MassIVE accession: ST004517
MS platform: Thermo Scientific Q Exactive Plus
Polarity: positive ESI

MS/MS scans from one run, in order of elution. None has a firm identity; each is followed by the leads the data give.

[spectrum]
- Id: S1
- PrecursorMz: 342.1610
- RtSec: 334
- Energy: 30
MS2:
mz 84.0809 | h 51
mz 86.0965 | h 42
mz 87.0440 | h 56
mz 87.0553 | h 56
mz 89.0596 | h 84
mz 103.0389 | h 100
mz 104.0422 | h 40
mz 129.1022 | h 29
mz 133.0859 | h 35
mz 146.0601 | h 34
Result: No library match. No formula scored well. Low-mass fragments fit 133.0859 C6H13O3+, 129.1022 C6H13N2O+, 103.0389 C4H7O3+, 89.0596 C4H9O2+, 87.0553 C3H7N2O+, 87.0440 C4H7O2+, 86.0965 C5H12N+, 84.0809 C5H10N+. Commonly read as 133.0859 (polyethylene glycol unit), 89.0596 (polyethylene glycol unit), 86.0965 (leucine or isoleucine immonium), though other structures fit.

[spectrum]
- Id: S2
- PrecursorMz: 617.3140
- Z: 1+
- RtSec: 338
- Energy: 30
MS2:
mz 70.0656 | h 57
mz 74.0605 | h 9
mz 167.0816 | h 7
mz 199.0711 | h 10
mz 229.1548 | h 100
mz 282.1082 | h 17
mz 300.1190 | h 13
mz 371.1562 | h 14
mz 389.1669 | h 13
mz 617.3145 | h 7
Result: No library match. Tentative formulas, best first: C26H45N6O11+ 0.24. Low-mass fragments fit 167.0816 C8H11N2O2+, 74.0605 C3H8NO+, 70.0656 C4H8N+. Commonly read as 70.0656 (proline immonium), though other structures fit.

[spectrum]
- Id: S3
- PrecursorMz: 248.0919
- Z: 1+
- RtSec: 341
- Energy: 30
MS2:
mz 56.0502 | h 2
mz 69.9788 | h 2
mz 84.0446 | h 44 | label C4H6NO+ (C9H8O3 lost)
mz 85.0481 | h 2
mz 91.0542 | h 23 | label C7H7+ (C6H7NO4 lost)
mz 92.0579 | h 2
mz 102.0550 | h 19 | label C4H8NO2+ (C9H6O2 lost)
mz 130.0499 | h 100 | label C5H8NO3+ (C8H6O lost)
mz 136.0757 | h 4 | label C8H10NO+ (C5H4O3 lost)
mz 137.0792 | h 3
Result: Tentatively N-Phenylacetylglutamic acid, O=C(O)CCC(NC(=O)Cc1ccccc1)C(=O)O or a related isomer (C13H15NO5, [M+H-H2O]+). Likely class: Carboxylic acids and derivatives. Estimated probability 0.62.
Possible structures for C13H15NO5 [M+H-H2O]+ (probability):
N-Phenylacetylglutamic acid, O=C(O)CCC(NC(=O)Cc1ccccc1)C(=O)O: 0.44
something else: 0.56

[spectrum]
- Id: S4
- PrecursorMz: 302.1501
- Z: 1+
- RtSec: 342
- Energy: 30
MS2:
mz 70.0656 | h 100 | label C4H8N+
mz 72.0812 | h 12 | label C4H10N+
mz 86.0966 | h 19 | label C5H12N+
mz 116.0705 | h 9 | label C5H10NO2+ (C11H10N2O lost)
mz 132.0806 | h 9 | label C9H10N+ (C7H10N2O3 lost)
mz 143.1181 | h 8 | label C7H15N2O+ (C9H5NO2 lost)
mz 159.0915 | h 35 | label C10H11N2+ (C6H9NO3 lost)
mz 171.1128 | h 9 | label C8H15N2O2+ (C8H5NO lost)
mz 285.1226 | h 28 | label C16H17N2O3+ (NH3 lost)
mz 302.1497 | h 40 | label C16H20N3O3+ (precursor)
Result: [M+H]+ of C16H19N3O3; probably trp-pro, NC(Cc1c[nH]c2ccccc12)C(=O)N1CCCC1C(=O)O or a near isomer. Likely class: Carboxylic acids and derivatives. Estimated probability 0.77.
Possible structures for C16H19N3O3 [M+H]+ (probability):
trp-pro, NC(Cc1c[nH]c2ccccc12)C(=O)N1CCCC1C(=O)O: 0.77
something else: 0.23

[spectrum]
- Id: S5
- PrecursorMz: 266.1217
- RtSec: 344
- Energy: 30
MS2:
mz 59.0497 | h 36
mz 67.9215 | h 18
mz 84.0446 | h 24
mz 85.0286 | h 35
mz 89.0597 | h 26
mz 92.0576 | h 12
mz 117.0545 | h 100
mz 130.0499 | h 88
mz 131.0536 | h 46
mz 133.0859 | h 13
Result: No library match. No formula scored well. Low-mass fragments fit 133.0859 C6H13O3+, 130.0499 C5H8NO3+, 117.0545 C5H9O3+, 89.0597 C4H9O2+, 85.0286 C4H5O2+, 84.0446 C4H6NO+, 59.0497 C3H7O+. Commonly read as 89.0597 (polyethylene glycol unit), 84.0446 (glutamate or glutamine fragment), though other structures fit.

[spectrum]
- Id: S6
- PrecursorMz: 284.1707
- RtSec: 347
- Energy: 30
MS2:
mz 59.0497 | h 7 | label C3H7O+
mz 68.0529 | h 8
mz 70.0656 | h 100
mz 86.0965 | h 10
mz 89.0597 | h 8 | label C4H9O2+ (C7H17NO5 lost)
mz 117.0544 | h 29 | label C5H9O3+ (C6H17NO4 lost)
mz 129.1022 | h 17
mz 133.0858 | h 6 | label C6H13O3+ (C5H13NO4 lost)
mz 229.1545 | h 20
mz 267.1437 | h 9 | label C11H23O7+ (NH3 lost)
Result: Composition C11H26NO7+; not identified further. This scan alone may not settle the call. Estimated probability 0.96. The spectrum may be mixed.

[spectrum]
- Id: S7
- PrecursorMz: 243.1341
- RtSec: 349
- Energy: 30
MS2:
mz 69.0703 | h 16 | label C5H9+ (C6H10N2O4 lost)
mz 83.0607 | h 9 | label C4H7N2+ (C7H12O4 lost)
mz 84.0446 | h 56 | label C4H6NO+ (C7H13NO3 lost)
mz 86.0966 | h 30 | label C5H12N+ (C6H7NO4 lost)
mz 114.0913 | h 16 | label C6H12NO+ (C5H7NO3 lost)
mz 129.0658 | h 24 | label C5H9N2O2+ (C6H10O2 lost)
mz 130.0498 | h 100 | label C5H8NO3+ (C6H11NO lost)
mz 132.1019 | h 15 | label C6H14NO2+ (C5H5NO2 lost)
mz 147.0765 | h 19 | label C5H11N2O3+ (C6H8O lost)
mz 197.1284 | h 33 | label C10H17N2O2+ (CH2O2 lost)
Result: Likely formula C11H18N2O4 ([M+H]+, ion C11H19N2O4+). Likely class: Carboxylic acids and derivatives. Estimated probability 0.73.

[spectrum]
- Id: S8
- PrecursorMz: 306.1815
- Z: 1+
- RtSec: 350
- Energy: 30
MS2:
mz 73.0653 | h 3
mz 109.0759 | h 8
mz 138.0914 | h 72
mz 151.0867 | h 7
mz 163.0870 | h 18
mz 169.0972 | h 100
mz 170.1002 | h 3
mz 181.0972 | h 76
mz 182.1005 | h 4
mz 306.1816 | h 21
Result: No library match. Tentative formulas, best first: C16H24N3O3+ 0.81. Top candidate: [M+H]+ of C16H23N3O3. If C16H24N3O3+: fragment formulas: 181.0972 C9H13N2O2+, 169.0972 C8H13N2O2+, 163.0870 C9H11N2O+, 151.0867 C8H11N2O+, 138.0914 C8H12NO+, 109.0759 C6H9N2+.
